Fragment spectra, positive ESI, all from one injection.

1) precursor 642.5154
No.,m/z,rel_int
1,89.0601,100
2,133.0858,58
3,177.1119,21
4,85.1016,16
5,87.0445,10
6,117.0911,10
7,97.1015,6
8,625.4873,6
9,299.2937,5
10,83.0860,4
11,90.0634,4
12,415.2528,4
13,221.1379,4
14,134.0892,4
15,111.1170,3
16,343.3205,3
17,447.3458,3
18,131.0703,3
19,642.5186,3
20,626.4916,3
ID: Tentatively CCCCCCCCCCCCCCCOCCOCCOCCOCCOCCOCCOCCOCCOCCO or a related isomer (C33H68O10, [M+NH4]+). Likely class: Organooxygen compounds. Estimated probability 0.52. It comes off at 353 s.
Fragment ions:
83.0860 = C6H11+
85.1016 = C6H13+
87.0445 = C4H7O2+
89.0601 = C4H9O2+
97.1015 = C7H13+
117.0911 = C6H13O2+
133.0858 = C6H13O3+
177.1119 = C8H17O4+
299.2937 = C19H39O2+
415.2528 = C18H39O10+
625.4873 = C33H69O10+
642.5186 = C33H72NO10+ precursor
Ranked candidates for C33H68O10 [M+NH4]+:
52% CCCCCCCCCCCCCCCOCCOCCOCCOCCOCCOCCOCCOCCOCCO
48% not listed

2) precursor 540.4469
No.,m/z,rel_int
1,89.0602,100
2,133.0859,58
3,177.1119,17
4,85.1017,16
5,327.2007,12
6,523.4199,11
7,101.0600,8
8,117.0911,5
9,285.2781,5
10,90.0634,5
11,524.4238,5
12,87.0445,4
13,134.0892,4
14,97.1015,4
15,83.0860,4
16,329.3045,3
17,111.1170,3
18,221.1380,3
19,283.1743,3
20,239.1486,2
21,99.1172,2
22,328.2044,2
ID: Tentatively CCCCCCCCCCCCCCOCCOCCOCCOCCOCCOCCOCCO or a related isomer (C28H58O8, [M+NH4]+). Likely class: Organooxygen compounds. Estimated probability 0.53. It comes off at 347 s.
Fragment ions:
85.1017 = C6H13+
87.0445 = C4H7O2+
101.0600 = C5H9O2+
117.0911 = C6H13O2+
285.2781 = C18H37O2+
327.2007 = C14H31O8+
523.4199 = C28H59O8+
Ranked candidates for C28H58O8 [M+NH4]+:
53% CCCCCCCCCCCCCCOCCOCCOCCOCCOCCOCCOCCO
47% not listed

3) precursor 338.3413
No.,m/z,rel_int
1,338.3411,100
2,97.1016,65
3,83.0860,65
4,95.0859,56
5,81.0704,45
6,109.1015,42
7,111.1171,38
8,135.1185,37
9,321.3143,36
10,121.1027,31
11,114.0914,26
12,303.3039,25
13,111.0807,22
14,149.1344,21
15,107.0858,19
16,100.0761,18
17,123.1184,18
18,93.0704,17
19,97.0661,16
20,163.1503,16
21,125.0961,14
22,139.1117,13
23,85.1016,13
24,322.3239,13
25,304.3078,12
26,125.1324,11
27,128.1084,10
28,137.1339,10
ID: C22H44NO+; most likely C22H43NO as [M+H]+. No structure assigned. Likely class: Fatty Acyls. Estimated probability 0.97. It comes off at 352 s.
Fragment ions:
81.0704 = C6H9+
83.0860 = C6H11+
85.1016 = C6H13+
93.0704 = C7H9+
95.0859 = C7H11+
97.1016 = C7H13+
100.0761 = C5H10NO+
107.0858 = C8H11+
109.1015 = C8H13+
111.0807 = C7H11O+
111.1171 = C8H15+
114.0914 = C6H12NO+
125.0961 = C8H13O+
125.1324 = C9H17+
139.1117 = C9H15O+
303.3039 = C22H39+
321.3143 = C22H41O+
338.3411 = C22H44NO+ precursor

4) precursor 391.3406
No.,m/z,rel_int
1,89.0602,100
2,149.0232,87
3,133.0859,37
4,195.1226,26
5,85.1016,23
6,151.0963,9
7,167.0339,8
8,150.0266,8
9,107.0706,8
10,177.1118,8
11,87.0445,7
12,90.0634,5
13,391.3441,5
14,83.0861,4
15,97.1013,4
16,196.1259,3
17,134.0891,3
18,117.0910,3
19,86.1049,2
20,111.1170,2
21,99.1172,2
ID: [M+H]+ of C22H46O5; probably 2-[2-[2-(2-tetradecoxyethoxy)ethoxy]ethoxy]ethanol, CCCCCCCCCCCCCCOCCOCCOCCOCCO or a near isomer. Likely class: Organooxygen compounds. Estimated probability 0.70. It comes off at 348 s.
Fragment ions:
83.0861 = C6H11+
85.1016 = C6H13+
87.0445 = C4H7O2+
107.0706 = C4H11O3+
151.0963 = C6H15O4+
195.1226 = C8H19O5+
391.3441 = C22H47O5+ precursor
Ranked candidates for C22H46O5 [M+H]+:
70% 2-[2-[2-(2-tetradecoxyethoxy)ethoxy]ethoxy]ethanol, CCCCCCCCCCCCCCOCCOCCOCCOCCO
30% not listed

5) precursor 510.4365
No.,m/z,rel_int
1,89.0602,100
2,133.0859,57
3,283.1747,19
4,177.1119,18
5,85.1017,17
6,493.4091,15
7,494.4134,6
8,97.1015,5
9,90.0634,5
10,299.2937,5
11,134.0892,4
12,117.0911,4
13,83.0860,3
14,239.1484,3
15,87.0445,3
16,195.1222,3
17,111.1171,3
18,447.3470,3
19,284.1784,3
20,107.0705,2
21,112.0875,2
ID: Tentatively CCCCCCCCCCCCCCCOCCOCCOCCOCCOCCOCCO or a related isomer (C27H56O7, [M+NH4]+). Likely class: Organooxygen compounds. Estimated probability 0.51. It comes off at 354 s.
Fragment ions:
85.1017 = C6H13+
97.1015 = C7H13+
283.1747 = C12H27O7+
493.4091 = C27H57O7+
Ranked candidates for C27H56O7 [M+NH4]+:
51% CCCCCCCCCCCCCCCOCCOCCOCCOCCOCCOCCO
49% not listed

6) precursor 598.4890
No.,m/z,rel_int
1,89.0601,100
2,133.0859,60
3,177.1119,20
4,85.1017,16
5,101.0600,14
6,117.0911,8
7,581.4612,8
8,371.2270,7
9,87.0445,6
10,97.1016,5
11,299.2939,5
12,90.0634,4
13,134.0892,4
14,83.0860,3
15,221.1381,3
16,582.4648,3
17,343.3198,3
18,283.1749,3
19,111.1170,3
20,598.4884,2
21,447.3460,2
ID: Tentatively CCCCCCCCCCCCCCCOCCOCCOCCOCCOCCOCCOCCOCCO or a related isomer (C31H64O9, [M+NH4]+). Likely class: Organooxygen compounds. Estimated probability 0.68. It comes off at 352 s.
Fragment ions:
85.1017 = C6H13+
87.0445 = C4H7O2+
97.1016 = C7H13+
101.0600 = C5H9O2+
117.0911 = C6H13O2+
299.2939 = C19H39O2+
371.2270 = C16H35O9+
581.4612 = C31H65O9+
598.4884 = C31H68NO9+ precursor
Ranked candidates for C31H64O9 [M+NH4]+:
68% CCCCCCCCCCCCCCCOCCOCCOCCOCCOCCOCCOCCOCCO
32% not listed

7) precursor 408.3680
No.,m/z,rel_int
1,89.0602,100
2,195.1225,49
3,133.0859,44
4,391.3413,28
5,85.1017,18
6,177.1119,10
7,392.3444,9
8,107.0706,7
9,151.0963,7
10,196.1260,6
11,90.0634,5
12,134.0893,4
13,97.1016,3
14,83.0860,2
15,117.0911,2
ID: Tentatively 2-[2-[2-(2-tetradecoxyethoxy)ethoxy]ethoxy]ethanol, CCCCCCCCCCCCCCOCCOCCOCCOCCO or a related isomer (C22H46O5, [M+NH4]+). Likely class: Organooxygen compounds. Estimated probability 0.69. It comes off at 347 s.
Fragment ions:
85.1017 = C6H13+
107.0706 = C4H11O3+
151.0963 = C6H15O4+
195.1225 = C8H19O5+
391.3413 = C22H47O5+
Ranked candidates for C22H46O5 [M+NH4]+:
69% 2-[2-[2-(2-tetradecoxyethoxy)ethoxy]ethoxy]ethanol, CCCCCCCCCCCCCCOCCOCCOCCOCCO
31% not listed

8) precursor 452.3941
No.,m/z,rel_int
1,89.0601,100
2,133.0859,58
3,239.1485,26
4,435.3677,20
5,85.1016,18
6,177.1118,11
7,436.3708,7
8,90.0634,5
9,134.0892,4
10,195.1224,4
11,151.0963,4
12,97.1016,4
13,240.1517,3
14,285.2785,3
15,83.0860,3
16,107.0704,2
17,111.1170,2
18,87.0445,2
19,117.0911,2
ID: Tentatively CCCCCCCCCCCCCCOCCOCCOCCOCCOCCO or a related isomer (C24H50O6, [M+NH4]+). Likely class: Organooxygen compounds. Estimated probability 0.55. It comes off at 347 s.
Fragment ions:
85.1016 = C6H13+
151.0963 = C6H15O4+
195.1224 = C8H19O5+
239.1485 = C10H23O6+
435.3677 = C24H51O6+
Ranked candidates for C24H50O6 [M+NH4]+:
55% CCCCCCCCCCCCCCOCCOCCOCCOCCOCCO
45% not listed

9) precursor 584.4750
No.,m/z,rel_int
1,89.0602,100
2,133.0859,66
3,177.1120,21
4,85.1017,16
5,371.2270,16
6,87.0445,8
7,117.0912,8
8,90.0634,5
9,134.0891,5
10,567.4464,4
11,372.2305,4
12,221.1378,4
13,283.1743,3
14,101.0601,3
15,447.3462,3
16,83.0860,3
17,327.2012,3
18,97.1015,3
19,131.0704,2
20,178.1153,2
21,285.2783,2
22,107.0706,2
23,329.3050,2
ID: Tentatively CCCCCCCCCCCCCCOCCOCCOCCOCCOCCOCCOCCOCCO or a related isomer (C30H62O9, [M+NH4]+). Likely class: Organooxygen compounds. Estimated probability 0.64. It comes off at 344 s.
Fragment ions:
85.1017 = C6H13+
87.0445 = C4H7O2+
89.0602 = C4H9O2+
117.0912 = C6H13O2+
133.0859 = C6H13O3+
177.1120 = C8H17O4+
371.2270 = C16H35O9+
567.4464 = C30H63O9+
Ranked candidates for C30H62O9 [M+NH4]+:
64% CCCCCCCCCCCCCCOCCOCCOCCOCCOCCOCCOCCOCCO
36% not listed

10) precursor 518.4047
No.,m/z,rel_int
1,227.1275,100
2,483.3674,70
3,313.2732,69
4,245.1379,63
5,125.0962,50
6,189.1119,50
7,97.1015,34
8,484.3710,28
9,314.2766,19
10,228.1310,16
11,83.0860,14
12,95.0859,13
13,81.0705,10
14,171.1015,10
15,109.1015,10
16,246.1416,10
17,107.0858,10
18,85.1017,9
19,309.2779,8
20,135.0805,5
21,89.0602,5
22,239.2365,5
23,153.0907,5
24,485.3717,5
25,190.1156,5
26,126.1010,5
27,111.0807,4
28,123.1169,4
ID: Best ion formula, uncertain: C28H56NO7+. It comes off at 352 s.
Fragment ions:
81.0705 = C6H9+
83.0860 = C6H11+
85.1017 = C6H13+
95.0859 = C7H11+
97.1015 = C7H13+
107.0858 = C8H11+
109.1015 = C8H13+
111.0807 = C7H11O+
123.1169 = C9H15+
125.0962 = C8H13O+
153.0907 = C9H13O2+
171.1015 = C9H15O3+
189.1119 = C9H17O4+
227.1275 = C12H19O4+
239.2365 = C16H31O+
245.1379 = C12H21O5+
309.2779 = C20H37O2+
313.2732 = C19H37O3+
483.3674 = C28H51O6+

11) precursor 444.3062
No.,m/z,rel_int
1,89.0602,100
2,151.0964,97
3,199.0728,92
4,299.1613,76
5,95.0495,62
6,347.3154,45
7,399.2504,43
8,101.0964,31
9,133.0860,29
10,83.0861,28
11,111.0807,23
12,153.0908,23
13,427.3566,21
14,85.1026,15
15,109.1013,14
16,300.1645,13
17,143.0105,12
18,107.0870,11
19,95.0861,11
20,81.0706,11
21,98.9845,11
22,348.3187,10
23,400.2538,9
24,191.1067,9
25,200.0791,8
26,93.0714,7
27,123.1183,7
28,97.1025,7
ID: C20H47NO7P+; most likely C20H43O7P as [M+NH4]+. No structure assigned. This scan alone may not settle the call. Estimated probability 0.71. It comes off at 354 s.
Fragment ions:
81.0706 = C6H9+
83.0861 = C6H11+
89.0602 = C4H9O2+
95.0495 = C6H7O+
95.0861 = C7H11+
98.9845 = H4O4P+
101.0964 = C6H13O+
109.1013 = C8H13+
111.0807 = C7H11O+
133.0860 = C6H13O3+
143.0105 = C2H8O5P+
151.0964 = C6H15O4+
153.0908 = C9H13O2+
191.1067 = C12H15O2+
199.0728 = C6H16O5P+
299.1613 = C12H28O6P+
347.3154 = C20H43O4+
399.2504 = C18H40O7P+

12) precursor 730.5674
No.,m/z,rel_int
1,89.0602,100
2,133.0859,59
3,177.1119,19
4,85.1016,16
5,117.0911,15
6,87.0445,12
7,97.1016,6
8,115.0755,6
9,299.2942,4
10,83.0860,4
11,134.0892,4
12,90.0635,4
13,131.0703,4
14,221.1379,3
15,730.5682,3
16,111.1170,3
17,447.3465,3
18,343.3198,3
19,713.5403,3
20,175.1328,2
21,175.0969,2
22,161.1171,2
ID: Tentatively CCCCCCCCCCCCCCCOCCOCCOCCOCCOCCOCCOCCOCCOCCOCCOCCO or a related isomer (C37H76O12, [M+NH4]+). Likely class: Organooxygen compounds. Estimated probability 0.52. It comes off at 352 s.
Fragment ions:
83.0860 = C6H11+
85.1016 = C6H13+
87.0445 = C4H7O2+
89.0602 = C4H9O2+
97.1016 = C7H13+
115.0755 = C6H11O2+
117.0911 = C6H13O2+
133.0859 = C6H13O3+
177.1119 = C8H17O4+
299.2942 = C19H39O2+
730.5682 = C37H80NO12+ precursor
Ranked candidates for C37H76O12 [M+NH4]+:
41% CCCCCCCCCCCCCCCOCCOCCOCCOCCOCCOCCOCCOCCOCCOCCOCCO
59% not listed

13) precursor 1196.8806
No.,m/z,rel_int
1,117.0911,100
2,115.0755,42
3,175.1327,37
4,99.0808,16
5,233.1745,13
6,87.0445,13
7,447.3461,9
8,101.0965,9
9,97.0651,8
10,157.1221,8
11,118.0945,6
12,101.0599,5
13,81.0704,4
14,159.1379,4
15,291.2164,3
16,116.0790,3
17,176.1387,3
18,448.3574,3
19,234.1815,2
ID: [M+NH4]+ of C60H122O21; best candidate, uncertain: CC(O)COC(C)COC(C)COC(C)COC(C)COC(C)COC(C)COC(C)COC(C)COC(C)COC(C)COC(C)COC(C)COC(C)COC(C)COC(C)COC(C)COC(C)COC(C)COC(C)CO. Estimated probability 0.66. It comes off at 348 s.
Fragment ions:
81.0704 = C6H9+
87.0445 = C4H7O2+
97.0651 = C6H9O+
99.0808 = C6H11O+
101.0599 = C5H9O2+
101.0965 = C6H13O+
115.0755 = C6H11O2+
117.0911 = C6H13O2+
157.1221 = C9H17O2+
159.1379 = C9H19O2+
175.1327 = C9H19O3+
233.1745 = C12H25O4+
447.3461 = C28H47O4+
Ranked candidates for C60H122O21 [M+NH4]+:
66% CC(O)COC(C)COC(C)COC(C)COC(C)COC(C)COC(C)COC(C)COC(C)COC(C)COC(C)COC(C)COC(C)COC(C)COC(C)COC(C)COC(C)COC(C)COC(C)COC(C)CO
34% not listed

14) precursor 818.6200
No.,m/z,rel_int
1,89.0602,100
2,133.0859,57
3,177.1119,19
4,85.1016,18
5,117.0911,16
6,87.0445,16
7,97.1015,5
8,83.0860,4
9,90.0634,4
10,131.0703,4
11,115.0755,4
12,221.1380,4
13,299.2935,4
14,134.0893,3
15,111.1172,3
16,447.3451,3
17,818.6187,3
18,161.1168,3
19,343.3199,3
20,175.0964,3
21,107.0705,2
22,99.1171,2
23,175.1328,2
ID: C41H88NO14+; most likely C41H84O14 as [M+NH4]+. No structure assigned. Estimated probability 0.83. It comes off at 351 s.
Fragment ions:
83.0860 = C6H11+
85.1016 = C6H13+
87.0445 = C4H7O2+
89.0602 = C4H9O2+
97.1015 = C7H13+
115.0755 = C6H11O2+
117.0911 = C6H13O2+
131.0703 = C6H11O3+
133.0859 = C6H13O3+
177.1119 = C8H17O4+
818.6187 = C41H88NO14+ precursor
Ranked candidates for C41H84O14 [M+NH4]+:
50% CCCCCCCCCCCCCCCOCCOCCOCCOCCOCCOCCOCCOCCOCCOCCOCCOCCOCCO
50% not listed

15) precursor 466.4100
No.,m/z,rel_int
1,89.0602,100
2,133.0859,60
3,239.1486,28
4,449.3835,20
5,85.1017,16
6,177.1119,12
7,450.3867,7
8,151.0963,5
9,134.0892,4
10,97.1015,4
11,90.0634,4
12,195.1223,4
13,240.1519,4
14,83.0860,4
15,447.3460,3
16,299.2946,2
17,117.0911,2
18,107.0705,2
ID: Tentatively CCCCCCCCCCCCCCCOCCOCCOCCOCCOCCO or a related isomer (C25H52O6, [M+NH4]+). Likely class: Organooxygen compounds. Estimated probability 0.54. It comes off at 354 s.
Fragment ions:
85.1017 = C6H13+
97.1015 = C7H13+
151.0963 = C6H15O4+
239.1486 = C10H23O6+
449.3835 = C25H53O6+
Ranked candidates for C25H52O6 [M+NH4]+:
54% CCCCCCCCCCCCCCCOCCOCCOCCOCCOCCO
46% not listed

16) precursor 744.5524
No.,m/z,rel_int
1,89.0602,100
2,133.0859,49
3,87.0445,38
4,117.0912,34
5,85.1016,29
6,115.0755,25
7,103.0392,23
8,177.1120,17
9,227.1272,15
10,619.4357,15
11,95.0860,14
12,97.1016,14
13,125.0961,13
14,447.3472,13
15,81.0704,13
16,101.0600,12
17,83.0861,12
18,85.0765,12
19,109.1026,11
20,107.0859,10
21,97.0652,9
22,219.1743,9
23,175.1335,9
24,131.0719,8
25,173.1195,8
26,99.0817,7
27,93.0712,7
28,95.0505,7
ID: Low-mass fragments fit 133.0859 C6H13O3+, 125.0961 C8H13O+, 117.0912 C6H13O2+, 115.0755 C6H11O2+, 107.0859 C8H11+, 103.0392 C4H7O3+, 101.0600 C5H9O2+, 97.1016 C7H13+, 97.0652 C6H9O+, 95.0860 C7H11+, 89.0602 C4H9O2+, 87.0445 C4H7O2+, 85.1016 C6H13+, 85.0765 C4H9N2+, 83.0861 C6H11+, 81.0704 C6H9+. Possible markers: 133.0859 (polyethylene glycol unit), 89.0602 (polyethylene glycol unit). It comes off at 350 s.

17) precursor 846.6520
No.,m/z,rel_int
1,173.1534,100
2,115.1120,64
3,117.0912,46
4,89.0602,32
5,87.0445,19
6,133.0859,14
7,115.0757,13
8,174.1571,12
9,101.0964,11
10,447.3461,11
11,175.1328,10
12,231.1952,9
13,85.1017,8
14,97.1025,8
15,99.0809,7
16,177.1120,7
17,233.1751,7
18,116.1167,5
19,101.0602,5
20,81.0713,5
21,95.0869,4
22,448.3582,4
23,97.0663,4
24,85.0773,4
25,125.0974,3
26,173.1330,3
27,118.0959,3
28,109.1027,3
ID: C43H92NO14+; most likely C43H88O14 as [M+NH4]+. No structure assigned. Likely class: Organooxygen compounds. Estimated probability 0.76. It comes off at 351 s.
Fragment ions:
85.1017 = C6H13+
87.0445 = C4H7O2+
89.0602 = C4H9O2+
99.0809 = C6H11O+
101.0602 = C5H9O2+
101.0964 = C6H13O+
115.0757 = C6H11O2+
115.1120 = C7H15O+
117.0912 = C6H13O2+
133.0859 = C6H13O3+
173.1534 = C10H21O2+
175.1328 = C9H19O3+
177.1120 = C8H17O4+
231.1952 = C13H27O3+
233.1751 = C12H25O4+
447.3461 = C28H47O4+
448.3582 = C31H46NO+
Ranked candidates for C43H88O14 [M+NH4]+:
5% CCCCOC(C)COC(C)COC(C)COC(C)COC(C)COC(C)COC(C)COC(C)COC(C)COC(C)COC(C)COC(C)COC(C)CO
4% CCCCOCC(C)OCC(C)OCC(C)OCC(C)OCC(C)OCC(C)OCC(C)OCC(C)OCC(C)OCC(C)OCC(C)OCC(C)OCC(C)O (in silico)
3% CCCCOCCCOCCCOCCCOCCCOCCCOCCCOCCCOCCCOCCCOCCCOCCCOCCCOCCCO
88% not listed

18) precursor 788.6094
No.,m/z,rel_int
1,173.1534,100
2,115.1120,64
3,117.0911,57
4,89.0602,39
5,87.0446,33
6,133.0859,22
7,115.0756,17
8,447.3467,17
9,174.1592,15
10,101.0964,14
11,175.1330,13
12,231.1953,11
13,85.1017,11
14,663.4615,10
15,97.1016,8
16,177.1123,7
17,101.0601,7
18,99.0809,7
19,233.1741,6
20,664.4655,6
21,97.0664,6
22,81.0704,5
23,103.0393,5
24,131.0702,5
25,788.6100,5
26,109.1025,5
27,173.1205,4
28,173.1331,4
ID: Tentatively CCCCCCCCCCCCCCCCOCCOCCOCCOCCOCCOCCOCCOCCOCCOCCOCCOCCO or a related isomer (C40H82O13, [M+NH4]+). This scan alone may not settle the call. Estimated probability 0.51. It comes off at 346 s.
Fragment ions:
81.0704 = C6H9+
85.1017 = C6H13+
87.0446 = C4H7O2+
89.0602 = C4H9O2+
97.1016 = C7H13+
99.0809 = C6H11O+
101.0601 = C5H9O2+
101.0964 = C6H13O+
103.0393 = C4H7O3+
115.0756 = C6H11O2+
115.1120 = C7H15O+
117.0911 = C6H13O2+
131.0702 = C6H11O3+
133.0859 = C6H13O3+
173.1331 = C13H17+
173.1534 = C10H21O2+
175.1330 = C9H19O3+
177.1123 = C8H17O4+
231.1953 = C13H27O3+
233.1741 = C12H25O4+
788.6100 = C40H86NO13+ precursor
Ranked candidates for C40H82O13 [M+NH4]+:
31% CCCCCCCCCCCCCCCCOCCOCCOCCOCCOCCOCCOCCOCCOCCOCCOCCOCCO
4% CCCCCCCCC(CCCCCC)COCCOCCOCCOCCOCCOCCOCCOCCOCCOCCOCCOCCO
3% CCCCCCCCCCCCC(CC)COCCOCCOCCOCCOCCOCCOCCOCCOCCOCCOCCOCCO
62% not listed

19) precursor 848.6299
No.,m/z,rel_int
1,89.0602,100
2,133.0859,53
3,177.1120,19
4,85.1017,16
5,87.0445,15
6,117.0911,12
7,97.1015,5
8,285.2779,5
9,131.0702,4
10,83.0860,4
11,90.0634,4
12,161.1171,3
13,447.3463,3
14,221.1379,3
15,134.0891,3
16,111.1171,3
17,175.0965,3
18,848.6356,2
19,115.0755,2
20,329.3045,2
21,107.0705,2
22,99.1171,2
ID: C42H90NO15+; most likely C42H86O15 as [M+NH4]+. No structure assigned. Likely class: Organooxygen compounds. Estimated probability 0.78. It comes off at 344 s.
Fragment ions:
85.1017 = C6H13+
87.0445 = C4H7O2+
89.0602 = C4H9O2+
97.1015 = C7H13+
117.0911 = C6H13O2+
131.0702 = C6H11O3+
133.0859 = C6H13O3+
177.1120 = C8H17O4+
285.2779 = C18H37O2+
848.6356 = C42H90NO15+ precursor
Ranked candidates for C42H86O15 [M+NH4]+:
47% CCCCCCCCCCCCCCOCCOCCOCCOCCOCCOCCOCCOCCOCCOCCOCCOCCOCCOCCO
53% not listed

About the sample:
Organism listed for the study: Bike
Instrument: Q Exactive
Study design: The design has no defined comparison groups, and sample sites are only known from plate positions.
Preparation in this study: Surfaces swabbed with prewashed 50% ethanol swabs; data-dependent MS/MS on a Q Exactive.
Sample: extract: 50% ethanol swab; material: swab of bike, helmet or lock surface; setting: bike and helmet surfaces
Project: Wide MS Course Human Habitat Group 1
